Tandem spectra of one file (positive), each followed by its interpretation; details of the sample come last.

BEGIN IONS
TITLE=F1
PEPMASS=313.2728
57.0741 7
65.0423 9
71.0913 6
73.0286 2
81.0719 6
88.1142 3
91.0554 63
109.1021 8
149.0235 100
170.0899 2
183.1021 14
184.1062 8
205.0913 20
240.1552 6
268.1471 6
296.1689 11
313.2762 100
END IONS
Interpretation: The ion is C19H37O3+. A better scan would help confirm this. Retention 8.0 min.

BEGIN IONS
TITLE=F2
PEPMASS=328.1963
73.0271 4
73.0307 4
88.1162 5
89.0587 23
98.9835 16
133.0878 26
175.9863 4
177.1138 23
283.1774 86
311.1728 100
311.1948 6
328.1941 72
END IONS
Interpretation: Precursor loses CH3NO to 283.1774. Retention 7.9 min.

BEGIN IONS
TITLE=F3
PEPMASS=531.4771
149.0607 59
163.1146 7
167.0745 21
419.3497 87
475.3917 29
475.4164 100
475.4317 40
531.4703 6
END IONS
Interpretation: Precursor loses C4H8 to 475.4164. Formula candidates: C35H63O3+ 0.72. Top candidate: [M+H]+ of C35H62O3. Under C35H63O3+: fragment formulas: 475.4164 C31H55O3+, 419.3497 C27H47O3+, 149.0607 C9H9O2+. Retention 8.2 min.

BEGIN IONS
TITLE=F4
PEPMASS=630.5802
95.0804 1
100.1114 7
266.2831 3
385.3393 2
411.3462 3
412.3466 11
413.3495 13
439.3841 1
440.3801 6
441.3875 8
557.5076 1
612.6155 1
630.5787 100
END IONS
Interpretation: Tentative composition C39H77NNaO3+. This ion alone may not settle the call. Retention 8.2 min.

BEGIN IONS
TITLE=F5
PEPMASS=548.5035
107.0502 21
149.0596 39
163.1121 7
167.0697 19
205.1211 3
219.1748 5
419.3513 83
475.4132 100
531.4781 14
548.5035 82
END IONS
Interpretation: Precursor loses NH3 to 531.4781. [M+NH4]+ of C35H62O3; probably Irganox 1076, CCCCCCCCCCCCCCCCCCOC(=O)CCc1cc(C(C)(C)C)c(O)c(C(C)(C)C)c1 or a near isomer. Likely class: Fatty Acyls. (p = 0.87). Retention 8.1 min.
Ranked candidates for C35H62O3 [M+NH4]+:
- Irganox 1076, CCCCCCCCCCCCCCCCCCOC(=O)CCc1cc(C(C)(C)C)c(O)c(C(C)(C)C)c1, p=42%
- octadecyl 3-(2,3-ditert-butyl-4-hydroxyphenyl)propanoate, CCCCCCCCCCCCCCCCCCOC(=O)CCc1ccc(O)c(C(C)(C)C)c1C(C)(C)C, p=3%
- not listed, p=55%

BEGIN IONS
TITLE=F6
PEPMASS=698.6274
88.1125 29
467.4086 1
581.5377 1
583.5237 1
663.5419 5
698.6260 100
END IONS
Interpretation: The ion is C42H84NO6+. Likely class: Glycerolipids. A better scan would help confirm this. (p = 0.97). Retention 8.3 min.

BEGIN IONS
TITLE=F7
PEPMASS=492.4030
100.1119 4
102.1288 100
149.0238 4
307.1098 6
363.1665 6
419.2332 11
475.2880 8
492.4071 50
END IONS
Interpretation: Formula candidates: C30H54NO4+ 0.63. Top candidate: [M+H]+ of C30H53NO4. Under C30H54NO4+: assigned ions: 102.1288 C6H16N+, 100.1119 C6H14N+. Retention 7.8 min.

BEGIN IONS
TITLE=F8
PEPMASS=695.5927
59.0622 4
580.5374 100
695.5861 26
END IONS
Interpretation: The ion is C41H79N2O6+. This ion alone may not settle the call. Retention 8.4 min.

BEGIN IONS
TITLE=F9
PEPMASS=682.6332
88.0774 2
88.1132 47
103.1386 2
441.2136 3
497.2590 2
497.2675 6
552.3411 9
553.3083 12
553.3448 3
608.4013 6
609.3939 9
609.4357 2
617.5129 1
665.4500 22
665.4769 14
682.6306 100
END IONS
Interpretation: Likely formula C42H83NO5 ([M+H]+, ion C42H84NO5+). Retention 8.0 min.

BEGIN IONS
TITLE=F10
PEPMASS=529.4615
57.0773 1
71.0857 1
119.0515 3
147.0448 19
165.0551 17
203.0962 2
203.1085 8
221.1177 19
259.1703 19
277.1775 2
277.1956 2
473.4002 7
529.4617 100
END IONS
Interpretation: Precursor loses C4H8 to 473.4002. Assigned ions: 259.1703 C17H23O2+, 221.1177 C13H17O3+, 147.0448 C9H7O2+. [M+H]+ of C35H60O3; a weak lead is CCCCCCCCCCCCCCCCCCOC(=O)C=Cc1cc(C(C)(C)C)c(O)c(C(C)(C)C)c1 or something close to it. (p = 0.68). Retention 8.3 min.
Ranked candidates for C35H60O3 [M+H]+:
- CCCCCCCCCCCCCCCCCCOC(=O)C=Cc1cc(C(C)(C)C)c(O)c(C(C)(C)C)c1, p=68%
- not listed, p=32%

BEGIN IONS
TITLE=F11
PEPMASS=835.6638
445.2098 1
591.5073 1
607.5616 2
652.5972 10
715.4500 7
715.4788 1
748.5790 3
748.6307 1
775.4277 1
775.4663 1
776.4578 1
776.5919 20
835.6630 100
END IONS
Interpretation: Precursor loses C3H9N to 776.5919. Probably SM 42:2;O2, C47H93N2O6P, as [M+Na]+. (p = 0.78). Retention 7.9 min.

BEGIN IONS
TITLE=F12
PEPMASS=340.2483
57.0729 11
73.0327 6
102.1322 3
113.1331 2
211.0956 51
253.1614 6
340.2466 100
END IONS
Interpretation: Formula candidates: C19H34NO4+ 0.46. Retention 8.1 min.

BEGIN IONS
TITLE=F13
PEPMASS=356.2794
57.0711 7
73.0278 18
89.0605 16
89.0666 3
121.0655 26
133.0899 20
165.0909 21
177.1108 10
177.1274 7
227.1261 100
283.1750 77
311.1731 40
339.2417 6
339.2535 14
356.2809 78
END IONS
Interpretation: Precursor loses NH3 to 339.2535. The ion is C20H38NO4+. Retention 7.9 min.

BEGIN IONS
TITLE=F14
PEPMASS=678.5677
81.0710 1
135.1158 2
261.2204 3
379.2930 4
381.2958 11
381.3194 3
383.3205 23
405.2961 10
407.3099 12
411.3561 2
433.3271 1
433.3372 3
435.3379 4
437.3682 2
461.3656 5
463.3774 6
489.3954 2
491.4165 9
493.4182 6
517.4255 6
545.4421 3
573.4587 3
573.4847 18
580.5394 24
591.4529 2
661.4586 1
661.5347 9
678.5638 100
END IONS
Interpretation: Main product ions: 573.4847 C37H65O4+, 517.4255 C33H57O4+. Tentative composition C41H76NO6+. Retention 8.2 min.

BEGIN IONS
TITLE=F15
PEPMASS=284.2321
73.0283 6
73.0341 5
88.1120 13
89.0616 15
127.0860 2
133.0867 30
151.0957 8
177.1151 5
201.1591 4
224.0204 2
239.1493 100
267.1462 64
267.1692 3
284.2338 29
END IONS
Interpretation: Small ions: 88.1120 C5H14N+, 73.0283 C3H5O2+. Retention 7.8 min.

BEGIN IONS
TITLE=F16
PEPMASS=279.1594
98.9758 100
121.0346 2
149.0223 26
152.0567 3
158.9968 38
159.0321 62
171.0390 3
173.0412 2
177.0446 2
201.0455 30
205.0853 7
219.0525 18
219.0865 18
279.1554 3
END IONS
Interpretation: Probably not a sample metabolite as such: calcium adduct ion, CaC10H27N2O4+. (p = 0.73). Retention 7.9 min.

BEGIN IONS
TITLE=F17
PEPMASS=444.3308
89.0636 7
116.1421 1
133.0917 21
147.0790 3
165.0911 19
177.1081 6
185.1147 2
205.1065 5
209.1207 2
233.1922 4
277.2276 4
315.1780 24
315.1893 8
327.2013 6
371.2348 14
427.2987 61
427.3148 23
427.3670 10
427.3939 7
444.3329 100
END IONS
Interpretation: The ion is C24H46NO6+. A better scan would help confirm this. Retention 8.4 min.

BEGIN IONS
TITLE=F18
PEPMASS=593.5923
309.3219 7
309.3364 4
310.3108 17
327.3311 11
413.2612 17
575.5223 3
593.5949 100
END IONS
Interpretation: Tentative composition C38H77N2O2+. A better scan would help confirm this. Retention 8.2 min.

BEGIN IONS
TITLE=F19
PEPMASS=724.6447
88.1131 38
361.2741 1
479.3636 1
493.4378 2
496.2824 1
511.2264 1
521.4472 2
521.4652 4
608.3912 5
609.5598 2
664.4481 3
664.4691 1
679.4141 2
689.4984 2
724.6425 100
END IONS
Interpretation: Tentative composition C44H86NO6+. A better scan would help confirm this. (p = 0.74). Retention 8.4 min.

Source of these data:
Organism or sample type: Homo sapiens
Method: QTOF positive mode
Treatment: one hour after acute exercise
Material: subcutaneous adipose tissue
Data set: Metabolomics Workbench ST000777 - GNPS - Metabolic Adaptations to Chronic and Acute Exercise in Overweight Adults (ATX-Study) preliminary data
Tags: Metabolomics Workbench, ST000777, MS analysis
